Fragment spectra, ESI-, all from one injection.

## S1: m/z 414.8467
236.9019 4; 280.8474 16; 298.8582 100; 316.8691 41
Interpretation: Likely inorganic or metal-containing ion.

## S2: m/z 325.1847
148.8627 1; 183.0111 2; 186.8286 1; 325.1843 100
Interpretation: Tentative composition C18H29O3S-.

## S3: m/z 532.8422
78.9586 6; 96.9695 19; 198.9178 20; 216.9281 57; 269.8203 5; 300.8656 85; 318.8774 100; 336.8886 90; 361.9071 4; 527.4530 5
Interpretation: Likely inorganic or metal-containing ion.

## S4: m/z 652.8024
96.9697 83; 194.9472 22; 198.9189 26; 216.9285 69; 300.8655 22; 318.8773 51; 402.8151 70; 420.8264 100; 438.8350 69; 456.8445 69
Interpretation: Likely inorganic or metal-containing ion.

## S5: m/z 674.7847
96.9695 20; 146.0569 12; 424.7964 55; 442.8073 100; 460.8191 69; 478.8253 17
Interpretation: Likely inorganic or metal-containing ion.

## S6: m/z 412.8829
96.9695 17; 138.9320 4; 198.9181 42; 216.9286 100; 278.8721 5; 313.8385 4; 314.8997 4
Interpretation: Likely inorganic or metal-containing ion.

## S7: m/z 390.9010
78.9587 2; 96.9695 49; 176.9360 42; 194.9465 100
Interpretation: Likely inorganic or metal-containing ion.

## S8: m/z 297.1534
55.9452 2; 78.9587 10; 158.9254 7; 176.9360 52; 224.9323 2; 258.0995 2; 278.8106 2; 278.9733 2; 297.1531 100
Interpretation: Likely inorganic or metal-containing ion.

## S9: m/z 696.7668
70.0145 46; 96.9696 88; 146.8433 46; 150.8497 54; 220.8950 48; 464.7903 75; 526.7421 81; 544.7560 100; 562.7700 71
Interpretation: Likely inorganic or metal-containing ion.

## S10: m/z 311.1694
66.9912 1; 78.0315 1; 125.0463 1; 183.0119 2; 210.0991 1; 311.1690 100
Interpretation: Tentative composition C17H27O3S-.
Fragment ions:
  311.1690 C17H27O3S- (precursor)
  183.0119 C8H7O3S-
Possible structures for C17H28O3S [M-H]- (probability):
  C11-LAS, CCCCCCC(CCCC)c1ccc(S(=O)(=O)O)cc1 (35%)
  4-undecan-3-ylbenzenesulfonic acid, CCCCCCCCC(CC)c1ccc(S(=O)(=O)O)cc1 (6%)
  4-undecylbenzenesulfonic acid, CCCCCCCCCCCc1ccc(S(=O)(=O)O)cc1 (3%)
  none of these (56%)

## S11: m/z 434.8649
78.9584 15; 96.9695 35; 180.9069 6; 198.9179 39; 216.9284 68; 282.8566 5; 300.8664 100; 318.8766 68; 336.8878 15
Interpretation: Likely inorganic or metal-containing ion.

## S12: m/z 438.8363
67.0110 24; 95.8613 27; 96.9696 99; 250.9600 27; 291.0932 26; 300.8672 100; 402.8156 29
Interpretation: Likely inorganic or metal-containing ion.

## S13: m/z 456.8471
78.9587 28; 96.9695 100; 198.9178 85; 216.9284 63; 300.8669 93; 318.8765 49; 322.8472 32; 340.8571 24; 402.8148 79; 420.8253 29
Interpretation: Likely inorganic or metal-containing ion.

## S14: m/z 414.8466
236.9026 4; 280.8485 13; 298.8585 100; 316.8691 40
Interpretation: Likely inorganic or metal-containing ion.

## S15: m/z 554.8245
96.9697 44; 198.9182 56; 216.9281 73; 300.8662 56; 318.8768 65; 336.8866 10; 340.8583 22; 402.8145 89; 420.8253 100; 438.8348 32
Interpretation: Likely inorganic or metal-containing ion.

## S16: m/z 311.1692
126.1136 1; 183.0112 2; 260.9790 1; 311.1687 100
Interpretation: Ion C17H27O3S-, likely [M-H]- of C17H28O3S; structure open.
Fragment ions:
  311.1687 C17H27O3S- (precursor)
  183.0112 C8H7O3S-
Possible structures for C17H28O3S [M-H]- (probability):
  C11-LAS, CCCCCCC(CCCC)c1ccc(S(=O)(=O)O)cc1 (30%)
  4-undecan-3-ylbenzenesulfonic acid, CCCCCCCCC(CC)c1ccc(S(=O)(=O)O)cc1 (6%)
  4-undecylbenzenesulfonic acid, CCCCCCCCCCCc1ccc(S(=O)(=O)O)cc1 (5%)
  none of these (59%)

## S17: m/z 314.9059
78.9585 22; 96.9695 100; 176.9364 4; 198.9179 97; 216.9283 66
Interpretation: Likely inorganic or metal-containing ion.

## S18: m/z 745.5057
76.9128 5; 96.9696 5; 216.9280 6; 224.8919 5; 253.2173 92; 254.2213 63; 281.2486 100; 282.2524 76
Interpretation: Ion C40H74O10P-, likely [M-H]- of C40H75O10P; structure open. Likely class: Glycerophospholipids. This scan alone may not settle the call.
Fragment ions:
  281.2486 C18H33O2-
  253.2173 C16H29O2-
  96.9696 H2O4P-

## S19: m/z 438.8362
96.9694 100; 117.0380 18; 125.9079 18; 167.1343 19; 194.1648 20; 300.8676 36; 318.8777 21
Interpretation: Likely inorganic or metal-containing ion. This scan alone may not settle the call.

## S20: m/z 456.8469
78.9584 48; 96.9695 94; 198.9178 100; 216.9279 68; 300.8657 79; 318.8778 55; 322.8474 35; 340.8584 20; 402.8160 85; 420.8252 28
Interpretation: Likely inorganic or metal-containing ion.

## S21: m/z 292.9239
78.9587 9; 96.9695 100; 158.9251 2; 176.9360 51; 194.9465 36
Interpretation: Likely inorganic or metal-containing ion.

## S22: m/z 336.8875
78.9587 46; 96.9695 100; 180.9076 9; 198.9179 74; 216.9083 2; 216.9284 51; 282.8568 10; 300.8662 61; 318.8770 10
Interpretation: Likely inorganic or metal-containing ion.

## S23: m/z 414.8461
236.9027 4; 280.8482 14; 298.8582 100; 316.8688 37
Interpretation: Likely inorganic or metal-containing ion.

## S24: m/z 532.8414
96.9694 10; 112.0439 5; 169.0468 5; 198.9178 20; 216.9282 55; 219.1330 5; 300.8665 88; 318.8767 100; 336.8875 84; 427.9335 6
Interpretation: Likely inorganic or metal-containing ion.

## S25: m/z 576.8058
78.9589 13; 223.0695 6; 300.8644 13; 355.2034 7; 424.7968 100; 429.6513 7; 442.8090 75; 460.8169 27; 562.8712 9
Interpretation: Likely inorganic or metal-containing ion.

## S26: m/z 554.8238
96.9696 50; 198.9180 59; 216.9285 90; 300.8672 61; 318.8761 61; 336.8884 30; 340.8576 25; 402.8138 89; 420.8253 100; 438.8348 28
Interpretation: Likely inorganic or metal-containing ion.

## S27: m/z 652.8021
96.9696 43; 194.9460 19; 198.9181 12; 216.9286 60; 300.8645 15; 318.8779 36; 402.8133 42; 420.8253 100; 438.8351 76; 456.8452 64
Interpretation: Likely inorganic or metal-containing ion.

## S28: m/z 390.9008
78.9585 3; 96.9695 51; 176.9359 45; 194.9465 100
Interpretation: Likely inorganic or metal-containing ion.

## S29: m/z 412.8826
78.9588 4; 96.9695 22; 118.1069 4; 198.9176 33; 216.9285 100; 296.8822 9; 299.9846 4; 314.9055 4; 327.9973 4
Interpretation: Likely inorganic or metal-containing ion.

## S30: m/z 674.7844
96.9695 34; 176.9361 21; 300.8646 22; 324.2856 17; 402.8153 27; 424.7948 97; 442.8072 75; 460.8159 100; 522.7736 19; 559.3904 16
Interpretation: Likely inorganic or metal-containing ion.

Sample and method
Species: Homo sapiens
MS platform: Thermo Q Exactive Orbitrap
Preparation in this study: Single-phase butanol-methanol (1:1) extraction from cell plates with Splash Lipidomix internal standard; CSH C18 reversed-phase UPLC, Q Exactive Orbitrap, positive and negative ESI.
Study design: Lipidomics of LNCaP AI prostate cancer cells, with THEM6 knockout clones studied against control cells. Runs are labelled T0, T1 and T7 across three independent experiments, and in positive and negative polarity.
Method: negative polarity, reversed-phase C18
Extract: butanol-methanol (1:1)
Strain: LNCaP AI
Material: LNCaP AI cells
Project: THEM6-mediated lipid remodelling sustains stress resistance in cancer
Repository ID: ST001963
